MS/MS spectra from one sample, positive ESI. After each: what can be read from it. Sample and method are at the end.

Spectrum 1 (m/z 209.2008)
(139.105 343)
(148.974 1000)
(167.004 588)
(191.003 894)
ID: Composition C13H25N2+; not identified further. A better scan would help confirm this. Much of the strong signal is not assigned to this ion. Observed at 24.7 min.

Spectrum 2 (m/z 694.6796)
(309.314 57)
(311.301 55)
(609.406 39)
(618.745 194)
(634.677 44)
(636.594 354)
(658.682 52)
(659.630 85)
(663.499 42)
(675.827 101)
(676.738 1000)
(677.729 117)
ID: Likely inorganic or metal-containing ion. Observed at 24.8 min.

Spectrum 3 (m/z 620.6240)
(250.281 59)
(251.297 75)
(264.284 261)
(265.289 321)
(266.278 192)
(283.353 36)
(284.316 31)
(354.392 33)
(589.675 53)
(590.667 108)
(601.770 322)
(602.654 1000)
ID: Ion formula probably C41H80NO2+. The selected precursor is its M+2 isotope peak. Observed at 24.8 min.

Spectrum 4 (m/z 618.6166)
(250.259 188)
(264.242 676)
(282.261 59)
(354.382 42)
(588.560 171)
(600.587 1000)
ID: Composition C41H80NO2+; not identified further. A better scan would help confirm this. Much of the strong signal is not assigned to this ion. Observed at 24.8 min.

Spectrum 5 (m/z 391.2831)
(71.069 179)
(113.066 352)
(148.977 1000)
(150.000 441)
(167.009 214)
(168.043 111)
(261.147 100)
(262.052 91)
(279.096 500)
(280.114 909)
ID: Ion formula probably C24H39O4+. A better scan would help confirm this. Much of the strong signal is not assigned to this ion. Observed at 24.9 min.

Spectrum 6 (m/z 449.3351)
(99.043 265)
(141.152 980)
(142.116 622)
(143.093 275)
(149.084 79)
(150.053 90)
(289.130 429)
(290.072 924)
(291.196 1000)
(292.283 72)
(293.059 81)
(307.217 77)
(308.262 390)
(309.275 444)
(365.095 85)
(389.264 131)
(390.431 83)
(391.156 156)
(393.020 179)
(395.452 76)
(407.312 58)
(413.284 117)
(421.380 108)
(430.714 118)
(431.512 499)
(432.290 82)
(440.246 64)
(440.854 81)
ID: Ion formula probably C26H45N2O4+. A better scan would help confirm this. Observed at 24.9 min.

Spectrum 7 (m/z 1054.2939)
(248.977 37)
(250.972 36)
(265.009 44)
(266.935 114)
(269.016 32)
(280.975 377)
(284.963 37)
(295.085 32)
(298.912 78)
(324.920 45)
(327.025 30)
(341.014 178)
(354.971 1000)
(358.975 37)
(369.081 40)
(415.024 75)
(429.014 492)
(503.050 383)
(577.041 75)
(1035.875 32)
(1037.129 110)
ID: Likely siloxane background ion. A better scan would help confirm this. Observed at 24.9 min.

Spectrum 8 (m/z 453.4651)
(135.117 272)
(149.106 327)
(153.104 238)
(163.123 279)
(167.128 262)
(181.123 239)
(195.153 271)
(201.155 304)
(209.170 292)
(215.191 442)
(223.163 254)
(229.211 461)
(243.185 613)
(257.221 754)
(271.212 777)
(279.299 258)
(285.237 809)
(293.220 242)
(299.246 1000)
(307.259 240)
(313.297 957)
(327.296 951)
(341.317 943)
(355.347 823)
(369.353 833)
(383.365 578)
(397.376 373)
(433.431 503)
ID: Ion formula probably C30H61O2+. Much of the strong signal is not assigned to this ion. Observed at 25.0 min.

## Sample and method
Sample origin: Homo sapiens
Run details: material: plasma; method: LC-MS positive mode, Orbitrap Velos, CSH column; extract: modified Folch chloroform/methanol
Dataset: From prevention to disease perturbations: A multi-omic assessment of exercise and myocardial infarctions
